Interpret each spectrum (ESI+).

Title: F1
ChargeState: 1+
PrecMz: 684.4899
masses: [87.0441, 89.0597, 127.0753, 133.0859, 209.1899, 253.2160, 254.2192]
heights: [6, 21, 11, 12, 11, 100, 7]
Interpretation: By mass alone: 127.0753 C7H11O2+, 89.0597 C4H9O2+, 87.0441 C4H7O2+. Possible markers: 89.0597 (polyethylene glycol unit). Elutes at 7.0 min.

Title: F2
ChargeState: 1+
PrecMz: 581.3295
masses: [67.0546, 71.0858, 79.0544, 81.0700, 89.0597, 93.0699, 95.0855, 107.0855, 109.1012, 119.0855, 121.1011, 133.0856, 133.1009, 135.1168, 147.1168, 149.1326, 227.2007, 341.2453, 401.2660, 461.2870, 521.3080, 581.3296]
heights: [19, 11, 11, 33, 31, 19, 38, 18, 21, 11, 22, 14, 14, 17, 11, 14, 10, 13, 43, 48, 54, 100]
assignment: ["C5H7+", "C5H11+", "C6H7+", "C6H9+", "C4H9O2+", "C7H9+", "C7H11+", "C8H11+", "C8H13+", "C9H11+", "C9H13+", null, null, "C10H15+", "C11H15+", "C11H17+", "C14H27O2+", "C21H34NaO2+", "C23H38NaO4+", "C25H42NaO6+", "C27H46NaO8+", "C29H50NaO10+ (precursor)"]
Interpretation: Ion formula probably C29H50NaO10+. Another ion of the same compound would help confirm this. Elutes at 7.1 min.

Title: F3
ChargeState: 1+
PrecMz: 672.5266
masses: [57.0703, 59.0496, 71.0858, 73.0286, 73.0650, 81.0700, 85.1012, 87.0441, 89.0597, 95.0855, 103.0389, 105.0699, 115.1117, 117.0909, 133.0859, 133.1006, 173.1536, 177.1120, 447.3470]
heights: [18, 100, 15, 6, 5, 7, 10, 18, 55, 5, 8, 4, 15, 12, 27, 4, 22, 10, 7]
assignment: ["C4H9+", "C3H7O+", "C5H11+", "C3H5O2+", "C4H9O+", "C6H9+", "C6H13+", "C4H7O2+", "C4H9O2+", "C7H11+", "C4H7O3+", "C8H9+", "C7H15O+", "C6H13O2+", null, null, "C10H21O2+", "C8H17O4+", null]
Interpretation: C34H74NO11+; most likely C34H70O11 as [M+NH4]+. No structure assigned. Elutes at 7.1 min.

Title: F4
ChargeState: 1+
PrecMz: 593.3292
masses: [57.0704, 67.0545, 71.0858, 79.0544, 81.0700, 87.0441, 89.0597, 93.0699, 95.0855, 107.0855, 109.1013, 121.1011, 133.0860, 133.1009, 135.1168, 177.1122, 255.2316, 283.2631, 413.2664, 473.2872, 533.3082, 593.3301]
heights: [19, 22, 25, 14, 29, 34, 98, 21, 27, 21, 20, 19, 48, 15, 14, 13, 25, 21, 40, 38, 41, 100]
assignment: ["C4H9+", "C5H7+", "C5H11+", "C6H7+", "C6H9+", "C4H7O2+", null, "C7H9+", "C7H11+", "C8H11+", "C8H13+", "C9H13+", null, null, "C10H15+", null, "C16H31O2+", "C18H35O2+", null, null, null, "C33H45N4O6+ (precursor)"]
Interpretation: Ion formula probably C33H45N4O6+. This spectrum alone may not be enough to confirm it. Elutes at 7.1 min.
Ranked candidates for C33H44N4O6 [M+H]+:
Urobilinogen, CCC1=C(C)C(Cc2[nH]c(Cc3[nH]c(CC4NC(=O)C(C)=C4CC)c(C)c3CCC(=O)O)c(CCC(=O)O)c2C)NC1=O 0.29
CCC=C(C)C(CC1=NC(=Cc2[nH]c(CC3NC(=O)C(C)=C3CC)c(C)c2CCC(=O)O)C(CCC(=O)O)=C1C)NC=O 0.04
something else 0.67

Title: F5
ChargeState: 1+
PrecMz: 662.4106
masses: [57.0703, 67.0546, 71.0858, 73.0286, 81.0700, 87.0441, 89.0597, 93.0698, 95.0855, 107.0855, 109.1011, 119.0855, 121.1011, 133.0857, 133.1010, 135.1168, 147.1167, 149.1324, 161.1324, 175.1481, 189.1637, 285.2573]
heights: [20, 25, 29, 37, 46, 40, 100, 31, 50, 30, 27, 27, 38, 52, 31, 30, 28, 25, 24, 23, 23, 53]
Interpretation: Formula candidates: C33H60NO12+ 0.60. If C33H60NO12+: fragment formulas: 285.2573 C21H33+, 189.1637 C14H21+, 175.1481 C13H19+, 161.1324 C12H17+, 149.1324 C11H17+, 147.1167 C11H15+, 135.1168 C10H15+, 121.1011 C9H13+, 119.0855 C9H11+, 109.1011 C8H13+, 107.0855 C8H11+, 95.0855 C7H11+, 93.0698 C7H9+, 89.0597 C4H9O2+, 87.0441 C4H7O2+, 81.0700 C6H9+, 73.0286 C3H5O2+, 71.0858 C5H11+, 67.0546 C5H7+, 57.0703 C4H9+. Elutes at 7.1 min.

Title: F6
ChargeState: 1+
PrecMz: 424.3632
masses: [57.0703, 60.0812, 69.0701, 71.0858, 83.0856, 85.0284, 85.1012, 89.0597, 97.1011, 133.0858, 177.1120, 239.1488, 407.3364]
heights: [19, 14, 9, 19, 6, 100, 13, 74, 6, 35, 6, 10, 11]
assignment: ["C4H9+", null, "C5H9+", "C5H11+", "C6H11+", "C4H5O2+", "C6H13+", null, "C7H13+", null, null, "C10H23O6+", "C22H47O6+"]
Interpretation: Tentatively Laureth-5, CCCCCCCCCCCCOCCOCCOCCOCCOCCO or a related isomer (C22H46O6, [M+NH4]+). Elutes at 7.0 min.
Ranked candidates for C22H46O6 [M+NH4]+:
Laureth-5, CCCCCCCCCCCCOCCOCCOCCOCCOCCO 0.68
something else 0.32

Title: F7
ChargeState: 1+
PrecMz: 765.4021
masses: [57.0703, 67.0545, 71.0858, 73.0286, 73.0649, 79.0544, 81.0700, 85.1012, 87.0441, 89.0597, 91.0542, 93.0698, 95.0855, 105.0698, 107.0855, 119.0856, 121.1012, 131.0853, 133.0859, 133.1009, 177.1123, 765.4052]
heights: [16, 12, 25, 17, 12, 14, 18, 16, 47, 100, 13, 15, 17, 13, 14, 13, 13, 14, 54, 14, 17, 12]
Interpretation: By mass alone: 131.0853 C10H11+, 121.1012 C9H13+, 119.0856 C9H11+, 107.0855 C8H11+, 105.0698 C8H9+, 95.0855 C7H11+, 93.0698 C7H9+, 91.0542 C7H7+, 89.0597 C4H9O2+, 87.0441 C4H7O2+, 85.1012 C6H13+, 81.0700 C6H9+, 79.0544 C6H7+, 73.0649 C4H9O+, 73.0286 C3H5O2+, 71.0858 C5H11+, 67.0545 C5H7+, 57.0703 C4H9+. Possible markers: 89.0597 (polyethylene glycol unit). Elutes at 7.1 min.

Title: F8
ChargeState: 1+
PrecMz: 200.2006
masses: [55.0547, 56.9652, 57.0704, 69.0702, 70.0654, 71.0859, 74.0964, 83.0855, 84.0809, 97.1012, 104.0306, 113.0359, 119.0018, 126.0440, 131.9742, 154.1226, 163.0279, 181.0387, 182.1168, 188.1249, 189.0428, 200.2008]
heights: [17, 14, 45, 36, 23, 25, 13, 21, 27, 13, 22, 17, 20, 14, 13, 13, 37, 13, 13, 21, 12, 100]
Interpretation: C12H26NO+; most likely C12H25NO as [M+H]+. No structure assigned. Elutes at 7.0 min.

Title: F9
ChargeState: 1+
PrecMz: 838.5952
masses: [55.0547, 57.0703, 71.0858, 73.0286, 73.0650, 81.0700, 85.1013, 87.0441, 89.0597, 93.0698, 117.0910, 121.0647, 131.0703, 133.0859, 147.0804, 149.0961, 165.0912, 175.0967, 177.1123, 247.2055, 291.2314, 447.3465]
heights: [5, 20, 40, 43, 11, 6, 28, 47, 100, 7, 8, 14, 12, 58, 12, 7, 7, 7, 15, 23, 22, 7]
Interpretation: By mass alone: 149.0961 C10H13O+, 131.0703 C6H11O3+, 121.0647 C8H9O+, 117.0910 C6H13O2+, 93.0698 C7H9+, 89.0597 C4H9O2+, 87.0441 C4H7O2+, 85.1013 C6H13+, 81.0700 C6H9+, 73.0650 C4H9O+, 73.0286 C3H5O2+, 71.0858 C5H11+, 57.0703 C4H9+, 55.0547 C4H7+. Possible markers: 89.0597 (polyethylene glycol unit). Elutes at 7.1 min.

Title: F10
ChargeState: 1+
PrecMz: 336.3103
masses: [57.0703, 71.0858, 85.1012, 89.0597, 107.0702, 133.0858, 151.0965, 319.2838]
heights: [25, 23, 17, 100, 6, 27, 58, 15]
assignment: ["C4H9+", "C5H11+", "C6H13+", null, "C4H11O3+", null, "C6H15O4+", "C18H39O4+"]
Interpretation: Likely Triethylene Glycol Monododecyl Ether, CCCCCCCCCCCCOCCOCCOCCO or a close isomer (C18H38O4, [M+NH4]+). Likely class: Organooxygen compounds. Elutes at 7.0 min.
Ranked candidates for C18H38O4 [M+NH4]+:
Triethylene Glycol Monododecyl Ether, CCCCCCCCCCCCOCCOCCOCCO 0.71
2-[2-[2-(10-methylundecoxy)ethoxy]ethoxy]ethanol, CC(C)CCCCCCCCCOCCOCCOCCO 0.06
2-[2-[2-(3-methylundecoxy)ethoxy]ethoxy]ethanol, CCCCCCCCC(C)CCOCCOCCOCCO 0.05
2-[2-[2-(9-methylundecoxy)ethoxy]ethoxy]ethanol, CCC(C)CCCCCCCCOCCOCCOCCO 0.04
2-[2-[2-(5-methylundecoxy)ethoxy]ethoxy]ethanol, CCCCCCC(C)CCCCOCCOCCOCCO 0.03
something else 0.11

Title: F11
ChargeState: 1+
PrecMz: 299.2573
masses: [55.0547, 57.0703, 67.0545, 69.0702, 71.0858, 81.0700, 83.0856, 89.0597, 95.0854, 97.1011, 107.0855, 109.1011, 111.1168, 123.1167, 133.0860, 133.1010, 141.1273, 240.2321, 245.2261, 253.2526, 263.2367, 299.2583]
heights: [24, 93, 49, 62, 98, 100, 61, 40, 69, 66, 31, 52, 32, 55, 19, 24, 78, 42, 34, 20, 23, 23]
assignment: ["C4H7+", "C4H9+", "C5H7+", "C5H9+", "C5H11+", "C6H9+", "C6H11+", null, "C7H11+", "C7H13+", "C8H11+", "C8H13+", "C8H15+", "C9H15+", null, null, "C9H17O+", null, "C18H29+", "C17H33O+", "C18H31O+", "C18H35O3+ (precursor)"]
Interpretation: C18H35O3+; most likely C18H34O3 as [M+H]+. No structure assigned. Elutes at 7.0 min.
Ranked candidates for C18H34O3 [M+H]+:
9-Oxooctadecanoic acid, CCCCCCCCCC(=O)CCCCCCCC(=O)O 0.30
10-Oxooctadecanoic acid, CCCCCCCCC(=O)CCCCCCCCC(=O)O 0.05
FA 18:1+1O, CCCCCCCCC1OC1CCCCCCCC(=O)O 0.04
something else 0.61

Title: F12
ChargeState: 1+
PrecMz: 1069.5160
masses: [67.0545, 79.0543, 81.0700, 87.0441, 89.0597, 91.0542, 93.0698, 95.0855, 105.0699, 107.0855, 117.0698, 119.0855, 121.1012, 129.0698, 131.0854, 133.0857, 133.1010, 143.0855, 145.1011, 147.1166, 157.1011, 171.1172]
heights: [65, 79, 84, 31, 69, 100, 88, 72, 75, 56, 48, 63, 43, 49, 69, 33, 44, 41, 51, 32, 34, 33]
assignment: ["C5H7+", "C6H7+", "C6H9+", "C4H7O2+", "C4H9O2+", "C7H7+", "C7H9+", "C7H11+", "C8H9+", "C8H11+", "C9H9+", "C9H11+", "C9H13+", "C10H9+", "C10H11+", null, null, "C11H11+", "C11H13+", "C11H15+", "C12H13+", "C13H15+"]
Interpretation: C51H82NaO22+; most likely C51H82O22 as [M+Na]+. No structure assigned. Another ion of the same compound would help confirm this. Elutes at 7.1 min.

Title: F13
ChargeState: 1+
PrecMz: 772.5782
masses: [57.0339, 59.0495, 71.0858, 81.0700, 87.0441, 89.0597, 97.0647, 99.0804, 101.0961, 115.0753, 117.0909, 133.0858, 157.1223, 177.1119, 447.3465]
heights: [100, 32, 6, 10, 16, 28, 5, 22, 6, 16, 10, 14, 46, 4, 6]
assignment: ["C3H5O+", "C3H7O+", "C5H11+", "C6H9+", "C4H7O2+", "C4H9O2+", "C6H9O+", "C6H11O+", "C6H13O+", "C6H11O2+", "C6H13O2+", null, "C9H17O2+", "C8H17O4+", null]
Interpretation: Ion formula probably C39H82NO13+. Elutes at 7.0 min.
Ranked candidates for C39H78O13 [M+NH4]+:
C=CCOC(C)COC(C)COC(C)COC(C)COC(C)COC(C)COC(C)COC(C)COC(C)COC(C)COC(C)COC(C)CO (in silico) 0.08
C=CCOCC(C)OCC(C)OCC(C)OCC(C)OCC(C)OCC(C)OCC(C)OCC(C)OCC(C)OCC(C)OCC(C)OCC(C)O (in silico) 0.04
something else 0.88

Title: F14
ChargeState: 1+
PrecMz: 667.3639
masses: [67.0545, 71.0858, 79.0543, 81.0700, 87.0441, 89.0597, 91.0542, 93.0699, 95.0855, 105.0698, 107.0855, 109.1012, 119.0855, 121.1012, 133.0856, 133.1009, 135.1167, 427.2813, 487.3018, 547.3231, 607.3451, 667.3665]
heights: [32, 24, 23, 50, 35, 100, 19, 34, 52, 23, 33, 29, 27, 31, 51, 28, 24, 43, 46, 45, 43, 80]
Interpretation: Neutral losses: C2H4O2 to 607.3451, C6H12O6 to 487.3018. By mass alone: 135.1167 C10H15+, 121.1012 C9H13+, 119.0855 C9H11+, 109.1012 C8H13+, 107.0855 C8H11+, 105.0698 C8H9+, 95.0855 C7H11+, 93.0699 C7H9+, 91.0542 C7H7+, 89.0597 C4H9O2+, 87.0441 C4H7O2+, 81.0700 C6H9+, 79.0543 C6H7+, 71.0858 C5H11+, 67.0545 C5H7+. Possible markers: 91.0542 (benzyl or tropylium), 89.0597 (polyethylene glycol unit). Formula candidates: C30H55N2O14+ 0.18. Elutes at 7.0 min.

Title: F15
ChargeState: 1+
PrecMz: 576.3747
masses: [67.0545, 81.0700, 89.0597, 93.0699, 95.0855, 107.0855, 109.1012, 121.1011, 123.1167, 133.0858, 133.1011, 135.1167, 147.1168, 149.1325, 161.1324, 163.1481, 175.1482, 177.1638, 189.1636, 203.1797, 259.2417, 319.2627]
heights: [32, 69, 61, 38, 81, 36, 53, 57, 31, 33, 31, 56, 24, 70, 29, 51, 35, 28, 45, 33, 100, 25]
assignment: ["C5H7+", "C6H9+", "C4H9O2+", "C7H9+", "C7H11+", "C8H11+", "C8H13+", "C9H13+", "C9H15+", null, null, "C10H15+", "C11H15+", "C11H17+", "C12H17+", "C12H19+", "C13H19+", "C13H21+", "C14H21+", "C15H23+", "C19H31+", "C21H35O2+"]
Interpretation: C29H54NO10+; most likely C29H50O10 as [M+NH4]+. No structure assigned. Elutes at 7.0 min.

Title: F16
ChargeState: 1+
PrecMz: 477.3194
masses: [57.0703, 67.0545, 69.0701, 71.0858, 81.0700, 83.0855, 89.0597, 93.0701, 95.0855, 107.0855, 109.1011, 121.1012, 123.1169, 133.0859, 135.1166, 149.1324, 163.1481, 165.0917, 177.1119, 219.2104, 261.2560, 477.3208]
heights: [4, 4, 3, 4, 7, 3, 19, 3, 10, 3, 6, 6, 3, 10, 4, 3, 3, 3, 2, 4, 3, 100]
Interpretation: Formula candidates: C28H45O6+ 0.78. If C28H45O6+: assigned ions: 219.2104 C16H27+, 165.0917 C10H13O2+, 163.1481 C12H19+, 149.1324 C11H17+, 135.1166 C10H15+, 123.1169 C9H15+, 121.1012 C9H13+, 109.1011 C8H13+, 107.0855 C8H11+, 95.0855 C7H11+, 93.0701 C7H9+, 83.0855 C6H11+, 81.0700 C6H9+, 71.0858 C5H11+, 69.0701 C5H9+, 67.0545 C5H7+, 57.0703 C4H9+. Elutes at 7.0 min.

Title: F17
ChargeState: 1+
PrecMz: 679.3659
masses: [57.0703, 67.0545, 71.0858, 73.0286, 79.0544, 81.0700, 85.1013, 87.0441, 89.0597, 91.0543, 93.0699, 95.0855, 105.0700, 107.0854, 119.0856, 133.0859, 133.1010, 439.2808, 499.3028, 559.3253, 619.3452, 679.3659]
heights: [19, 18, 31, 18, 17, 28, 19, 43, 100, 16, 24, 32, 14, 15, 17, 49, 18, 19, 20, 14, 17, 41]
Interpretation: Neutral losses: C2H4O2 to 619.3452, C6H12O6 to 499.3028. By mass alone: 119.0856 C9H11+, 107.0854 C8H11+, 105.0700 C8H9+, 95.0855 C7H11+, 93.0699 C7H9+, 91.0543 C7H7+, 89.0597 C4H9O2+, 87.0441 C4H7O2+, 85.1013 C6H13+, 81.0700 C6H9+, 79.0544 C6H7+, 73.0286 C3H5O2+, 71.0858 C5H11+, 67.0545 C5H7+, 57.0703 C4H9+. Possible markers: 91.0543 (benzyl or tropylium), 89.0597 (polyethylene glycol unit). Formula candidates: C36H55O12+ 0.29; C29H60O15P+ 0.12. Elutes at 7.0 min.

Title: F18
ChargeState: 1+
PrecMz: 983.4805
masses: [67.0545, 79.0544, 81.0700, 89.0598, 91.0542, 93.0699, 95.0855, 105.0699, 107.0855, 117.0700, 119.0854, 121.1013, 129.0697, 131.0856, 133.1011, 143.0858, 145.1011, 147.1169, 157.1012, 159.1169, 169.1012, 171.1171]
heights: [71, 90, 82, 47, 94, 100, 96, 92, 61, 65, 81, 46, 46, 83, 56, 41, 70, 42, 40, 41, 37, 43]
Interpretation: By mass alone: 171.1171 C13H15+, 169.1012 C13H13+, 159.1169 C12H15+, 157.1012 C12H13+, 147.1169 C11H15+, 145.1011 C11H13+, 143.0858 C11H11+, 131.0856 C10H11+, 129.0697 C10H9+, 121.1013 C9H13+, 119.0854 C9H11+, 117.0700 C9H9+, 107.0855 C8H11+, 105.0699 C8H9+, 95.0855 C7H11+, 93.0699 C7H9+, 91.0542 C7H7+, 89.0598 C4H9O2+, 81.0700 C6H9+, 79.0544 C6H7+, 67.0545 C5H7+. Possible markers: 91.0542 (benzyl or tropylium), 89.0598 (polyethylene glycol unit). Elutes at 7.0 min.

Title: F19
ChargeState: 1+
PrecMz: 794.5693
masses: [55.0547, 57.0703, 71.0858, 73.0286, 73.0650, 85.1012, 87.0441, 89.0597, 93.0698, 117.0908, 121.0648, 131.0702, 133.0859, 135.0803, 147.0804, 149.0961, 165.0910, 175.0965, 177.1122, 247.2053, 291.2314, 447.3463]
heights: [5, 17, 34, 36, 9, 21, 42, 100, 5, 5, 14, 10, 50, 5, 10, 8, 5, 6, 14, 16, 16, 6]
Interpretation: By mass alone: 149.0961 C10H13O+, 131.0702 C6H11O3+, 121.0648 C8H9O+, 89.0597 C4H9O2+, 87.0441 C4H7O2+, 85.1012 C6H13+, 73.0650 C4H9O+, 73.0286 C3H5O2+, 71.0858 C5H11+, 57.0703 C4H9+. Possible markers: 89.0597 (polyethylene glycol unit). Elutes at 7.1 min.

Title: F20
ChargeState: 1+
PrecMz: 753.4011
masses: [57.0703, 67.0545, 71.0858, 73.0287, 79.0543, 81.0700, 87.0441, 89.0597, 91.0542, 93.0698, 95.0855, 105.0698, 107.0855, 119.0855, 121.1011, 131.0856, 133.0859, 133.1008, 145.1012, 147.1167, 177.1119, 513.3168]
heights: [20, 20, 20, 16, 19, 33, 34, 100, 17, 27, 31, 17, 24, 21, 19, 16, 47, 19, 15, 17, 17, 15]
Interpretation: By mass alone: 147.1167 C11H15+, 145.1012 C11H13+, 131.0856 C10H11+, 121.1011 C9H13+, 119.0855 C9H11+, 107.0855 C8H11+, 105.0698 C8H9+, 95.0855 C7H11+, 93.0698 C7H9+, 91.0542 C7H7+, 89.0597 C4H9O2+, 87.0441 C4H7O2+, 81.0700 C6H9+, 79.0543 C6H7+, 73.0287 C3H5O2+, 71.0858 C5H11+, 67.0545 C5H7+, 57.0703 C4H9+. Possible markers: 91.0542 (benzyl or tropylium), 89.0597 (polyethylene glycol unit). Formula candidates: C34H61N2O16+ 0.21; C39H61O14+ 0.10. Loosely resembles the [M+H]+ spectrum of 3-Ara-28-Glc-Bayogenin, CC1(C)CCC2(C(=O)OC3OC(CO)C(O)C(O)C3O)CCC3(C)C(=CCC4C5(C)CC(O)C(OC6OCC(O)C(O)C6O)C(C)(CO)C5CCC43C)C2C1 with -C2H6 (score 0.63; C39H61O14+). Elutes at 7.0 min.

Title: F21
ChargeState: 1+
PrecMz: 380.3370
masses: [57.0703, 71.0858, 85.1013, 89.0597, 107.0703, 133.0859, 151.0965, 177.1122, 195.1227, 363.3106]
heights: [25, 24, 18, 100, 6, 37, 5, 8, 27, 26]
assignment: ["C4H9+", "C5H11+", "C6H13+", null, "C4H11O3+", null, "C6H15O4+", null, "C8H19O5+", "C20H43O5+"]
Interpretation: Likely 3,6,9,12-Tetraoxatetracosan-1-ol, CCCCCCCCCCCCOCCOCCOCCOCCO or a close isomer (C20H42O5, [M+NH4]+). Elutes at 7.0 min.
Ranked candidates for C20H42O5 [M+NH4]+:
3,6,9,12-Tetraoxatetracosan-1-ol, CCCCCCCCCCCCOCCOCCOCCOCCO 0.80
2-[2-[2-[2-(5-methylundecoxy)ethoxy]ethoxy]ethoxy]ethanol, CCCCCCC(C)CCCCOCCOCCOCCOCCO 0.05
something else 0.15

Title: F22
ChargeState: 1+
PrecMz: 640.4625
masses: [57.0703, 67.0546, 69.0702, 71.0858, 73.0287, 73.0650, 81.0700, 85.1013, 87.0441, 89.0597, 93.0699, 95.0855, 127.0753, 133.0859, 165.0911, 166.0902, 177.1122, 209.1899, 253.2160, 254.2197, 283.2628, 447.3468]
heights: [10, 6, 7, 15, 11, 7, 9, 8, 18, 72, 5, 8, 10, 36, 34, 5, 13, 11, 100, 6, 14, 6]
assignment: ["C4H9+", "C5H7+", "C5H9+", "C5H11+", "C3H5O2+", "C4H9O+", "C6H9+", "C6H13+", "C4H7O2+", "C4H9O2+", "C7H9+", "C7H11+", "C7H11O2+", null, "C10H13O2+", null, "C8H17O4+", "C14H25O+", "C16H29O2+", null, "C18H35O2+", null]
Interpretation: Ion formula probably C32H66NO11+. Another ion of the same compound would help confirm this. Elutes at 7.0 min.

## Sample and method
Species: Homo sapiens
MS platform: Q Exactive
Study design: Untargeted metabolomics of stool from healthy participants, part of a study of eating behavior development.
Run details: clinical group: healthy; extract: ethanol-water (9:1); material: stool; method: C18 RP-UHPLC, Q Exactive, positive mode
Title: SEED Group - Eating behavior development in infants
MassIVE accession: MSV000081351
